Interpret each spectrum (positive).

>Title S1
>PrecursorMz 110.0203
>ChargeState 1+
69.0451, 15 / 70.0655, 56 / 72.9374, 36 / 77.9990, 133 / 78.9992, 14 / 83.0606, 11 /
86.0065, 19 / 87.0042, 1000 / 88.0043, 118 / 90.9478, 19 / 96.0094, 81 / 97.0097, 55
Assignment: Reads as magnesium adduct ion (MgC2H4N3O+). This scan alone may not settle the call. Retention time: 6.5 min.

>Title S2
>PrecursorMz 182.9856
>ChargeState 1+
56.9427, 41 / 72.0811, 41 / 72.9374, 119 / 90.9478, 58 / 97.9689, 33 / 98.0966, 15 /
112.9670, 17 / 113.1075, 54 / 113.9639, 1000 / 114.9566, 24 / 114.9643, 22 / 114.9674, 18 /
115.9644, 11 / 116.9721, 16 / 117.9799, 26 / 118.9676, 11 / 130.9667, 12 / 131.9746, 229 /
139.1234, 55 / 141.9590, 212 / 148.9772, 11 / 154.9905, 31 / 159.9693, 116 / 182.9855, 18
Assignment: Likely inorganic or metal-containing ion. Retention time: 6.5 min.

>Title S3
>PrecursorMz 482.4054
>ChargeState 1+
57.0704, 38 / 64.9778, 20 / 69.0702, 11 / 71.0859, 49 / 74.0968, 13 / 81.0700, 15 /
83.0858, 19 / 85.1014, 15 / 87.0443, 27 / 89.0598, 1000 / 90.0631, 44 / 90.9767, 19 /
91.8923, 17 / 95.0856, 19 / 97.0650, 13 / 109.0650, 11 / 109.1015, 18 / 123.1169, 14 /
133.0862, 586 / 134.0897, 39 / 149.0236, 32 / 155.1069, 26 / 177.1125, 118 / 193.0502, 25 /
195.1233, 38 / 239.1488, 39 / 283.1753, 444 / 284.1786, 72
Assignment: Ion C25H56NO7+, likely [M+NH4]+ of C25H52O7; structure open. Retention time: 6.5 min.
Candidates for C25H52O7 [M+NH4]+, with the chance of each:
- CCCCCCCCCCCCCOCCOCCOCCOCCOCCOCCO 27%
- CCCCCCCCCCCC(C)OCCOCCOCCOCCOCCOCCO (in silico) 8%
- not listed 65%
Annotated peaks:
- 283.1753: C12H27O7+
- 71.0859: C5H11+

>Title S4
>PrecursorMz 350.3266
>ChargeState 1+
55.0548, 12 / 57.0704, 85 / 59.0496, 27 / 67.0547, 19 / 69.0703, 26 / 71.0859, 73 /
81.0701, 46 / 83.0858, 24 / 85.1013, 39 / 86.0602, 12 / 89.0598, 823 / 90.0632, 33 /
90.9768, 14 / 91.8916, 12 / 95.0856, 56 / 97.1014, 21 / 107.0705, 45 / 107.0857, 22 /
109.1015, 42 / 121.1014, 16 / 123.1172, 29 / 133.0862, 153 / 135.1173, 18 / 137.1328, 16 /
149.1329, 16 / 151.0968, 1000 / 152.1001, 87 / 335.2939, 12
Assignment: [M+NH4]+ of C19H40O4; a weak lead is 2-[2-(2-tridecoxyethoxy)ethoxy]ethanol, CCCCCCCCCCCCCOCCOCCOCCO or something close to it. Class: Organooxygen compounds. Retention time: 6.6 min.
Candidates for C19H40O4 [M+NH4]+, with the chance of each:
- 2-[2-(2-tridecoxyethoxy)ethoxy]ethanol, CCCCCCCCCCCCCOCCOCCOCCO 56%
- not listed 44%
Annotated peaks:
- 151.0968: C6H15O4+
- 109.1015: C8H13+
- 107.0705: C4H11O3+
- 95.0856: C7H11+
- 81.0701: C6H9+
- 71.0859: C5H11+
- 57.0704: C4H9+

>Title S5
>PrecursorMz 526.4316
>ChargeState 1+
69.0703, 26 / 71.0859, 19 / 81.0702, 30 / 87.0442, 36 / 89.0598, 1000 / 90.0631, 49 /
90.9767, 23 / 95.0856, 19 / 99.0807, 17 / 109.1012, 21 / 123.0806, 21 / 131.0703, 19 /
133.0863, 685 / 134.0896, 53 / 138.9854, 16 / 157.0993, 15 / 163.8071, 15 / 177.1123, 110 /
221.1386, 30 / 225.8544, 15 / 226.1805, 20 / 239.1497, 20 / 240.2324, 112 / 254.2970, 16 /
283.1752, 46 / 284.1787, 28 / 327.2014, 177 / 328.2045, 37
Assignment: Ion C27H60NO8+, likely [M+NH4]+ of C27H56O8; structure open. Class: Organooxygen compounds. Retention time: 6.6 min.
Candidates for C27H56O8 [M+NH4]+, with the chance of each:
- CCCCCCCCCCCCCOCCOCCOCCOCCOCCOCCOCCO 18%
- CCCCCCCCCCCC(C)OCCOCCOCCOCCOCCOCCOCCO (in silico) 6%
- not listed 76%
Annotated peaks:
- 327.2014: C14H31O8+
- 283.1752: C12H27O7+
- 240.2324: C15H30NO+

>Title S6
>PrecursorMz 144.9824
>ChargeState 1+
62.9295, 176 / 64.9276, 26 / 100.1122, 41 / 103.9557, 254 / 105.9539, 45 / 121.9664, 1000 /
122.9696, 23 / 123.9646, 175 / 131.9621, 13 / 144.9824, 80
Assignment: Likely inorganic or metal-containing ion. Retention time: 6.6 min.

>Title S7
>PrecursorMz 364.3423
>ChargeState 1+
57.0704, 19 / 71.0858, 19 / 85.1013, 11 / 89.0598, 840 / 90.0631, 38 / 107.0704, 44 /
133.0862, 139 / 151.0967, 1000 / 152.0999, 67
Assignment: [M+NH4]+ of C20H42O4; a weak lead is 2-[2-(2-tetradecoxyethoxy)ethoxy]ethanol, CCCCCCCCCCCCCCOCCOCCOCCO or something close to it. Retention time: 6.6 min.
Candidates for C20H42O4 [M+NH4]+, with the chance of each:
- 2-[2-(2-tetradecoxyethoxy)ethoxy]ethanol, CCCCCCCCCCCCCCOCCOCCOCCO 60%
- not listed 40%
Annotated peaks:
- 151.0967: C6H15O4+
- 107.0704: C4H11O3+

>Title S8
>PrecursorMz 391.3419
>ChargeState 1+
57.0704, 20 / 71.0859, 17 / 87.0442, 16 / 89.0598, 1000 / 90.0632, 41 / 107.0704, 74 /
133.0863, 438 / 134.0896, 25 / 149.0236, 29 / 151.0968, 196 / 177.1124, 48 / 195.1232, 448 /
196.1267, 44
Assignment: Likely 2-[2-[2-(2-tetradecoxyethoxy)ethoxy]ethoxy]ethanol, CCCCCCCCCCCCCCOCCOCCOCCOCCO or a close isomer (C22H46O5, [M+H]+). Retention time: 6.6 min.
Candidates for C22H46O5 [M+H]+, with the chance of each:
- 2-[2-[2-(2-tetradecoxyethoxy)ethoxy]ethoxy]ethanol, CCCCCCCCCCCCCCOCCOCCOCCOCCO 72%
- not listed 28%
Annotated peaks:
- 195.1232: C8H19O5+
- 151.0968: C6H15O4+
- 107.0704: C4H11O3+

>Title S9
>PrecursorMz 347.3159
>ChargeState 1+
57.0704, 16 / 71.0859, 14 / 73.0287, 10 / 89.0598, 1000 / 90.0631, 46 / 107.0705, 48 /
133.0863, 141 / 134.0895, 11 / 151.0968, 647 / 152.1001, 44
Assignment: Likely 2-[2-(2-tetradecoxyethoxy)ethoxy]ethanol, CCCCCCCCCCCCCCOCCOCCOCCO or a close isomer (C20H42O4, [M+H]+). Retention time: 6.7 min.
Candidates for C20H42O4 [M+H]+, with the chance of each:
- 2-[2-(2-tetradecoxyethoxy)ethoxy]ethanol, CCCCCCCCCCCCCCOCCOCCOCCO 74%
- not listed 26%
Annotated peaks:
- 151.0968: C6H15O4+
- 107.0705: C4H11O3+

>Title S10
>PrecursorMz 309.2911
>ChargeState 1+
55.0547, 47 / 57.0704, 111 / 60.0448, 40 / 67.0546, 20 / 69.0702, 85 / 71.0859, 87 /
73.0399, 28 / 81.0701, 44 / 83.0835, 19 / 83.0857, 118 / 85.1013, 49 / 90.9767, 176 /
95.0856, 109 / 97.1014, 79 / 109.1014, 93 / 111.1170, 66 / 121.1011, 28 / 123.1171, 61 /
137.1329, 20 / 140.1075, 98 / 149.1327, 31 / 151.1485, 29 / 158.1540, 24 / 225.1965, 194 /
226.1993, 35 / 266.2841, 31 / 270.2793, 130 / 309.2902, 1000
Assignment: By mass alone: 151.1485 C11H19+, 149.1327 C11H17+, 140.1075 C8H14NO+, 137.1329 C10H17+, 123.1171 C9H15+, 121.1011 C9H13+, 111.1170 C8H15+, 109.1014 C8H13+, 97.1014 C7H13+, 95.0856 C7H11+, 85.1013 C6H13+, 83.0857 C6H11+, 81.0701 C6H9+, 73.0399 C2H5N2O+, 71.0859 C5H11+, 69.0702 C5H9+, 67.0546 C5H7+, 60.0448 C2H6NO+, 57.0704 C4H9+, 55.0547 C4H7+. Retention time: 6.7 min.

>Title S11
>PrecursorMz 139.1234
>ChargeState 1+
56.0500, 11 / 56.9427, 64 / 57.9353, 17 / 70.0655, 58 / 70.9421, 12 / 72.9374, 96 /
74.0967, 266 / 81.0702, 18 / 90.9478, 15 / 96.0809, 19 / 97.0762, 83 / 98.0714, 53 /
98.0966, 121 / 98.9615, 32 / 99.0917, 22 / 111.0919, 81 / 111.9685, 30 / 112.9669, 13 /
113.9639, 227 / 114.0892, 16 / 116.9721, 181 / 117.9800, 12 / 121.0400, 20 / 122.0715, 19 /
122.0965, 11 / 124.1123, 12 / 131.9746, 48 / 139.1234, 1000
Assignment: The ion is C8H15N2+. This scan alone may not settle the call. Retention time: 6.7 min.

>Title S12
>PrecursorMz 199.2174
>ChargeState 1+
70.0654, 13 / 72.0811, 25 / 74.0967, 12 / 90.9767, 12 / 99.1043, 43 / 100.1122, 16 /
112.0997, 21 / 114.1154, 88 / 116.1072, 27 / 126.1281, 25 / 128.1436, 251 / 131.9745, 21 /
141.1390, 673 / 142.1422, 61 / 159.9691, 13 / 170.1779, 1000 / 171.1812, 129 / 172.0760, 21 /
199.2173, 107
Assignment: Ranked ion formulas (unconfirmed): C12H27N2+ 0.81. Top candidate: [M+H]+ of C12H26N2. If C12H27N2+: assigned ions: 141.1390 C8H17N2+, 128.1436 C8H18N+. Retention time: 6.7 min.

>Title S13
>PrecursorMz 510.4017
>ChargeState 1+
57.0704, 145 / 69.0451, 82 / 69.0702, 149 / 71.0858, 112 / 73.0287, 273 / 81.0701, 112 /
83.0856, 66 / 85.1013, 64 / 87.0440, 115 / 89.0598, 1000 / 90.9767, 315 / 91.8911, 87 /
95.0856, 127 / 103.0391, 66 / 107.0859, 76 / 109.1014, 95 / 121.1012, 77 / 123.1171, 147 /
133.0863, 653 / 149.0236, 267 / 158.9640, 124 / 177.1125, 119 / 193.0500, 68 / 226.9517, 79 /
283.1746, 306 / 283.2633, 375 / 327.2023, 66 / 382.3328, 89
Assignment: Ion C26H56NO8+, likely [M+NH4]+ of C26H52O8; structure open. This scan alone may not settle the call. Retention time: 6.7 min.
Candidates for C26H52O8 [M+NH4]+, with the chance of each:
- CCCCCCCCCCCCCCOCCOCCOCCOCCOCCOCC(=O)O 10%
- not listed 90%
Annotated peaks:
- 382.3328: C23H44NO3+
- 327.2023: C14H31O8+
- 283.1746: C12H27O7+
- 177.1125: C8H17O4+
- 149.0236: C8H5O3+
- 133.0863: C6H13O3+
- 123.1171: C9H15+
- 121.1012: C9H13+
- 109.1014: C8H13+
- 107.0859: C8H11+
- 103.0391: C4H7O3+
- 95.0856: C7H11+
- 89.0598: C4H9O2+
- 87.0440: C4H7O2+
- 85.1013: C6H13+
- 83.0856: C6H11+
- 81.0701: C6H9+
- 73.0287: C3H5O2+
- 71.0858: C5H11+
- 69.0702: C5H9+
- 57.0704: C4H9+

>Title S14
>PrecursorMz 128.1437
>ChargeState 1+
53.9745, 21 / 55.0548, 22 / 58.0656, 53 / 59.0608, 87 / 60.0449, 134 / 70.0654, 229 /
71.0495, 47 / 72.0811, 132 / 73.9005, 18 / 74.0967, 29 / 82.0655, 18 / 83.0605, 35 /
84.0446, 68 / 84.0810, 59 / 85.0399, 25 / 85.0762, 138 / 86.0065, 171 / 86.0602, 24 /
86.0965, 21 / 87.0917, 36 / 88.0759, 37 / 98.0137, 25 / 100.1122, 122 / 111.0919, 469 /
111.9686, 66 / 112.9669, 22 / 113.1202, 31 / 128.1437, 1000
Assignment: Best ion formula, uncertain: C8H18N+. This scan alone may not settle the call. Retention time: 6.7 min.

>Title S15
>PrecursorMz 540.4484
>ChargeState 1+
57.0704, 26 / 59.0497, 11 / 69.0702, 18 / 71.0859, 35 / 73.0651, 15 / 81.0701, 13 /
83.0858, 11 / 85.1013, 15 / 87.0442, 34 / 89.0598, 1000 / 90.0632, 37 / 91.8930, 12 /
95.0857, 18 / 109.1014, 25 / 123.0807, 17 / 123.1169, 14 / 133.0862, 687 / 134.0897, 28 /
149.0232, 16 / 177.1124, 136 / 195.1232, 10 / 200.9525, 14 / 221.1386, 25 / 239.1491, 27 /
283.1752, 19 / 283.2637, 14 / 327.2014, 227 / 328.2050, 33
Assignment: [M+NH4]+ of C28H58O8; a weak lead is CCCCCCCCCCCCCCOCCOCCOCCOCCOCCOCCOCCO or something close to it. Retention time: 6.8 min.
Candidates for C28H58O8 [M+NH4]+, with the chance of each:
- CCCCCCCCCCCCCCOCCOCCOCCOCCOCCOCCOCCO 59%
- not listed 41%
Annotated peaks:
- 327.2014: C14H31O8+

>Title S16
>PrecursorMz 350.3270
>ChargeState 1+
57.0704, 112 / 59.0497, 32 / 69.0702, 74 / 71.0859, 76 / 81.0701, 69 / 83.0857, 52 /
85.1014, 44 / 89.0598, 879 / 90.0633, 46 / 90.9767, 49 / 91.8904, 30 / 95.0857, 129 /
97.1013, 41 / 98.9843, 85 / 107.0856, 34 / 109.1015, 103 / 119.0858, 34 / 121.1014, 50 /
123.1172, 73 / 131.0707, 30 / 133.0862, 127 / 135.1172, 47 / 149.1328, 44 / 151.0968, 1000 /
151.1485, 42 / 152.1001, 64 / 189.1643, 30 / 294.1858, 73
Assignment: [M+NH4]+ of C19H40O4; a weak lead is 2-[2-(2-tridecoxyethoxy)ethoxy]ethanol, CCCCCCCCCCCCCOCCOCCOCCO or something close to it. Class: Organooxygen compounds. Retention time: 6.8 min.
Candidates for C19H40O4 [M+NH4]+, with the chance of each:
- 2-[2-(2-tridecoxyethoxy)ethoxy]ethanol, CCCCCCCCCCCCCOCCOCCOCCO 38%
- 2-[2-(2-tridecan-2-yloxyethoxy)ethoxy]ethanol, CCCCCCCCCCCC(C)OCCOCCOCCO 5%
- 2-[2-[2-(11-methyldodecoxy)ethoxy]ethoxy]ethanol, CC(C)CCCCCCCCCCOCCOCCOCCO 4%
- not listed 53%
Annotated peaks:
- 151.1485: C11H19+
- 151.0968: C6H15O4+
- 149.1328: C11H17+
- 135.1172: C10H15+
- 123.1172: C9H15+
- 121.1014: C9H13+
- 109.1015: C8H13+
- 97.1013: C7H13+
- 95.0857: C7H11+
- 85.1014: C6H13+
- 83.0857: C6H11+
- 81.0701: C6H9+
- 71.0859: C5H11+
- 69.0702: C5H9+
- 57.0704: C4H9+

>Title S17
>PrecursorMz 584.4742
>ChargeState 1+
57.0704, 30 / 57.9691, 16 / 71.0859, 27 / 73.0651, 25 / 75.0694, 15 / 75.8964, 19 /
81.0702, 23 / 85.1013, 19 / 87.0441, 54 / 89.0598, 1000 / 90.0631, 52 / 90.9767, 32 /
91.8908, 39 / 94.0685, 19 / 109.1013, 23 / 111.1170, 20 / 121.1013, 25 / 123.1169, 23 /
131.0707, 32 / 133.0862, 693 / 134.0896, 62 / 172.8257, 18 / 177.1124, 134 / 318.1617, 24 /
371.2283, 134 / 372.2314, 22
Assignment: [M+NH4]+ of C30H62O9; a weak lead is CCCCCCCCCCCCCCOCCOCCOCCOCCOCCOCCOCCOCCO or something close to it. Retention time: 6.8 min.
Candidates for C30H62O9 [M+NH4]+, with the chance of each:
- CCCCCCCCCCCCCCOCCOCCOCCOCCOCCOCCOCCOCCO 58%
- not listed 42%
Annotated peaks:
- 371.2283: C16H35O9+
- 177.1124: C8H17O4+
- 133.0862: C6H13O3+
- 89.0598: C4H9O2+
- 87.0441: C4H7O2+

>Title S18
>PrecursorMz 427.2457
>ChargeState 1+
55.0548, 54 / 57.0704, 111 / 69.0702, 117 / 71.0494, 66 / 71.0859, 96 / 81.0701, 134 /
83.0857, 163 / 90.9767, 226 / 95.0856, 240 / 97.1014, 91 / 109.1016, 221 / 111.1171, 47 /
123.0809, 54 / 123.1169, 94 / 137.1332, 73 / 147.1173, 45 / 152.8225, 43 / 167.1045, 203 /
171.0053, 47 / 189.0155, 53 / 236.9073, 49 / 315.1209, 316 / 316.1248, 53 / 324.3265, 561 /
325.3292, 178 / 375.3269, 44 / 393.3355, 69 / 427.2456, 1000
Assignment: Best ion formula, uncertain: C24H36NaO5+. Another ion of the same compound would help confirm this. Retention time: 6.8 min.
Annotated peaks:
- 427.2456: C24H36NaO5+ precursor
- 315.1209: C16H20NaO5+
- 189.0155: C8H6NaO4+
- 167.1045: C8H16NaO2+
- 147.1173: C11H15+
- 137.1332: C10H17+
- 123.1169: C9H15+
- 123.0809: C8H11O+
- 111.1171: C8H15+
- 109.1016: C8H13+
- 97.1014: C7H13+
- 95.0856: C7H11+
- 83.0857: C6H11+
- 81.0701: C6H9+
- 71.0859: C5H11+
- 71.0494: C4H7O+
- 69.0702: C5H9+
- 57.0704: C4H9+
- 55.0548: C4H7+

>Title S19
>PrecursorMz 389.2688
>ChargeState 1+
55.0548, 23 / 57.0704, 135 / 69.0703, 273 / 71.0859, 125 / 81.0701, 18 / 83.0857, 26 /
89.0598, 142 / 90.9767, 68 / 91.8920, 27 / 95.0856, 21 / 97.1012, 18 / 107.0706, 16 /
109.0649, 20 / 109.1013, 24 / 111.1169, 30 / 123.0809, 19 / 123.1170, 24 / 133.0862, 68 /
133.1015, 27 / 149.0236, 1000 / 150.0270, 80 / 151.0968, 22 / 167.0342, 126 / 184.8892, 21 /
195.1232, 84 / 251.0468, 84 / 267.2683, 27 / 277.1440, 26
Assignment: Ion C24H37O4+, likely [M+H]+ of C24H36O4; structure open. Retention time: 6.8 min.
Candidates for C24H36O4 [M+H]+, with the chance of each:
- 2-O-(2-cyclohexylethyl) 1-O-octyl benzene-1,2-dicarboxylate, CCCCCCCCOC(=O)c1ccccc1C(=O)OCCC1CCCCC1 13%
- CCCCC(CC)COC(=O)c1ccccc1C(=O)OCCC1CCCCC1 13%
- 2-O-(2-ethylcyclohexyl) 1-O-octyl benzene-1,2-dicarboxylate, CCCCCCCCOC(=O)c1ccccc1C(=O)OC1CCCCC1CC 5%
- not listed 69%
Annotated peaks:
- 167.0342: C8H7O4+
- 149.0236: C8H5O3+
- 71.0859: C5H11+
- 69.0703: C5H9+
- 57.0704: C4H9+

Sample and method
Instrument: Q Exactive
Run type: blank
Title: U19 T1000 Serum Untargeted Metabolomics
